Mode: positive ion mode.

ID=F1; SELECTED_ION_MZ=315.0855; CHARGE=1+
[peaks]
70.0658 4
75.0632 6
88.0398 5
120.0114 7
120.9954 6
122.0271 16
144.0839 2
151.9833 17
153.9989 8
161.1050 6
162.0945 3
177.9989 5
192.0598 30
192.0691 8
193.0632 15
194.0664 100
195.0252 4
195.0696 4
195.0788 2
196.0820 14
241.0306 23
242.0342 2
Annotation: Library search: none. Candidate ion formulas, none certain: C9H19N2O8S+ (75% of fragment height). Eluted at 404 s. Collision energy 30.

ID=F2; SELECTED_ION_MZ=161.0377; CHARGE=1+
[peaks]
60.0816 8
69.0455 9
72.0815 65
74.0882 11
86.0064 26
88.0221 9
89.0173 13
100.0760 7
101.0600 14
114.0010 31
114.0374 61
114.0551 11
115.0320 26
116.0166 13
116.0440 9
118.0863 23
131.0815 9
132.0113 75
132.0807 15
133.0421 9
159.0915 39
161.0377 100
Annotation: Best ion formula, uncertain: C5H9N2O2S+. Eluted at 407 s. Collision energy 30.

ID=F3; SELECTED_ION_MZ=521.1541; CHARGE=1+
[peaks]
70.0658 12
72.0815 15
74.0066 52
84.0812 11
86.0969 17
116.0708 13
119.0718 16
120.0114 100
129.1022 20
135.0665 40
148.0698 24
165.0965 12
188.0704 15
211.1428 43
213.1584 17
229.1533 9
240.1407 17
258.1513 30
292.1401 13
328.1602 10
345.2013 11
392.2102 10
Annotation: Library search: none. No confident formula. Low-mass fragments fit 116.0708 C5H10NO2+, 86.0969 C5H12N+, 84.0812 C5H10N+, 72.0815 C4H10N+, 70.0658 C4H8N+. Possible markers: 86.0969 (leucine or isoleucine immonium). Eluted at 401 s. Collision energy 30.

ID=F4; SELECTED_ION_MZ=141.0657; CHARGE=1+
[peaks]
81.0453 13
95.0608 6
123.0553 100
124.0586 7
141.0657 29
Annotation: [M+H]+ of C6H8N2O2; best candidate, uncertain: imidazole propionate, O=C(O)CCc1c[nH]cn1. Likely class: Azoles. (p = 0.53). Eluted at 422 s. Collision energy 30.
Structure candidates for C6H8N2O2 [M+H]+, most likely first: imidazole propionate, O=C(O)CCc1c[nH]cn1 (53%); 2-(1,2-dihydropyrazin-2-yl)acetic acid, O=C(O)CC1C=NC=CN1 (5%); other (42%)

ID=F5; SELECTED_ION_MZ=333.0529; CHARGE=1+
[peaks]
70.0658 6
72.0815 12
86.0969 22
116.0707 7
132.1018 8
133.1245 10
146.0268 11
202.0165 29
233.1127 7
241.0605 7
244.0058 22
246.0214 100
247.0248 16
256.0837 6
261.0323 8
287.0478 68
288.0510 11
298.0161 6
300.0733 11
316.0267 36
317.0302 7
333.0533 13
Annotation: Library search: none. No confident formula. Losses from the precursor: NH3 to 316.0267, CH2O2 to 287.0478. Low-mass fragments fit 116.0707 C5H10NO2+, 86.0969 C5H12N+, 72.0815 C4H10N+, 70.0658 C4H8N+. Possible markers: 86.0969 (leucine or isoleucine immonium). Eluted at 403 s. Collision energy 30.

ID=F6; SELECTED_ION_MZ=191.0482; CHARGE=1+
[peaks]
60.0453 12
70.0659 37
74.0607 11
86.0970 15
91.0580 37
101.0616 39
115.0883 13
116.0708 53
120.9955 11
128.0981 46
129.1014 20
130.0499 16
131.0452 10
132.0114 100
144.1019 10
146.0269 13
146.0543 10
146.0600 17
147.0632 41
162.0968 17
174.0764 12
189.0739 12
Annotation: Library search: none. No confident formula. Low-mass fragments fit 130.0499 C5H8NO3+, 116.0708 C5H10NO2+, 74.0607 C3H8NO+, 70.0659 C4H8N+, 60.0453 C2H6NO+. Possible markers: 70.0659 (proline immonium). The spectrum may be mixed. Eluted at 410 s. Collision energy 30.

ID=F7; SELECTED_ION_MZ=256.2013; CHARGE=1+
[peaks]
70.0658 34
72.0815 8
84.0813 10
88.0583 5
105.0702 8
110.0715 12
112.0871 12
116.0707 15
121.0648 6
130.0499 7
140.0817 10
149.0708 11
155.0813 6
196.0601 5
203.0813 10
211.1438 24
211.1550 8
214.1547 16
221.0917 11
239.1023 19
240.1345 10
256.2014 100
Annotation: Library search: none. No confident formula. Losses from the precursor: C3H6 to 214.1547, C2H7N to 211.1438. Low-mass fragments fit 116.0707 C5H10NO2+, 112.0871 C5H10N3+, 110.0715 C5H8N3+, 84.0813 C5H10N+, 70.0658 C4H8N+. Possible markers: 110.0715 (histidine immonium), 84.0813 (lysine or pipecolate immonium), 70.0658 (proline immonium). Eluted at 399 s. Collision energy 30.

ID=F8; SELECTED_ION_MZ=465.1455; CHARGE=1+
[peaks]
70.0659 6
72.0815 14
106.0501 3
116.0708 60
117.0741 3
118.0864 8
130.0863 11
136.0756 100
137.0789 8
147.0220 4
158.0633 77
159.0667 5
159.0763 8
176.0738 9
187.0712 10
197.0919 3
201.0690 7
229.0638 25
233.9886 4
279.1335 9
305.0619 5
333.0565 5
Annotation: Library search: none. No confident formula. Low-mass fragments fit 159.0763 C6H11N2O3+, 118.0864 C5H12NO2+, 116.0708 C5H10NO2+, 72.0815 C4H10N+, 70.0659 C4H8N+. Eluted at 416 s. Collision energy 30.

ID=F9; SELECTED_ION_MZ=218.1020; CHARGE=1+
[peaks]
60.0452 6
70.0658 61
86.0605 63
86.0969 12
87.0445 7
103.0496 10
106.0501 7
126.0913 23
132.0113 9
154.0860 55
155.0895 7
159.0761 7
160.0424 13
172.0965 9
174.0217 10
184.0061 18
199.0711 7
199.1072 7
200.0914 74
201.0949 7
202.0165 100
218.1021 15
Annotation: Likely formula C9H15NO5 ([M+H]+, ion C9H16NO5+). (p = 0.98). Eluted at 405 s. Collision energy 30.

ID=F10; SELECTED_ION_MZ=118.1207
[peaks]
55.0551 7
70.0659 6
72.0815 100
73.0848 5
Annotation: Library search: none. No confident formula. Low-mass fragments fit 72.0815 C4H10N+. The spectrum may be mixed. Eluted at 422 s. Collision energy 30.

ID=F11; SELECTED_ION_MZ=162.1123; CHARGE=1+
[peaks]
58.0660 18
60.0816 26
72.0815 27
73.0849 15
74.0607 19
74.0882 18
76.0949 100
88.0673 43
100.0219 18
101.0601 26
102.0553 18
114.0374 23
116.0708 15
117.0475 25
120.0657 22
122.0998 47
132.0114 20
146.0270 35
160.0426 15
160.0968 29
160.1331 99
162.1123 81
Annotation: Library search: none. No confident formula. Losses from the precursor: C3H6 to 120.0657, C2H6O to 116.0708. Low-mass fragments fit 120.0657 C4H10NO3+, 101.0601 C5H9O2+, 74.0607 C3H8NO+, 72.0815 C4H10N+, 60.0816 C3H10N+. Eluted at 421 s. Collision energy 30.

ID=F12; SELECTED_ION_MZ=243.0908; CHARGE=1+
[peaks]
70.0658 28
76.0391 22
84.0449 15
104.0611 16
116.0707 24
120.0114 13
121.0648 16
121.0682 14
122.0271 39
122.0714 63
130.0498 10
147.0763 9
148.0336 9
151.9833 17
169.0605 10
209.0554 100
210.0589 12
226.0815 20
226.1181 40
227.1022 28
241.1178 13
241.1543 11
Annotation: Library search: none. No confident formula. Low-mass fragments fit 122.0714 C6H8N3+, 116.0707 C5H10NO2+, 84.0449 C4H6NO+, 76.0391 C2H6NO2+, 70.0658 C4H8N+. Possible markers: 84.0449 (glutamate or glutamine fragment), 70.0658 (proline immonium). Eluted at 405 s. Collision energy 30.

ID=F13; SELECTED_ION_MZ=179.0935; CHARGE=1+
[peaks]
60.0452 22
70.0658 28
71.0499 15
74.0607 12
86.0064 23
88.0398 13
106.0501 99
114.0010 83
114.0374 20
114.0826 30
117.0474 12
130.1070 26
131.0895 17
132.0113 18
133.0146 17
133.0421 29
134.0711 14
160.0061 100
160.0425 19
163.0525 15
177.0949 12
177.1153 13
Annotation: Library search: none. No confident formula. Losses from the precursor: CH4S to 131.0895. Low-mass fragments fit 134.0711 C7H8N3+, 74.0607 C3H8NO+, 71.0499 C4H7O+, 70.0658 C4H8N+, 60.0452 C2H6NO+. Possible markers: 70.0658 (proline immonium). Eluted at 414 s. Collision energy 30.

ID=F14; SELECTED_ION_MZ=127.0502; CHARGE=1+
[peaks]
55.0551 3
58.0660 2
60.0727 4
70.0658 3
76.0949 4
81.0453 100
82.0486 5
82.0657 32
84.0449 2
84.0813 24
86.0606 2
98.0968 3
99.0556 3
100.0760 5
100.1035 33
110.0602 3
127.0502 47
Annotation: Best ion formula, uncertain: C5H7N2O2+. May be an in-source fragment. (p = 0.76). Eluted at 410 s. Collision energy 30.

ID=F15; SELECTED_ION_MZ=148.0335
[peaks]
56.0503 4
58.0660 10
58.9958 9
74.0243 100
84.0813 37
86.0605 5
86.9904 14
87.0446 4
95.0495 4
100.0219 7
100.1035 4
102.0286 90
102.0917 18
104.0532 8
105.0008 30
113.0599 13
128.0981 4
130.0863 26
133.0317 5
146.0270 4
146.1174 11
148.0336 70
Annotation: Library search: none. No confident formula. Losses from the precursor: CH2O2 to 102.0286. The spectrum may be mixed. Eluted at 416 s. Collision energy 30.

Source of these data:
Sample origin: Mus musculus gut microbiota
Mass spectrometer: Thermo Q Exactive Orbitrap
Material: culture medium of fecal microbiota
Time: 24 h
Method: HILIC positive mode
Dose: 4 g/L
Treatment: 13C-inulin
This injection: matrix: Media
Dataset: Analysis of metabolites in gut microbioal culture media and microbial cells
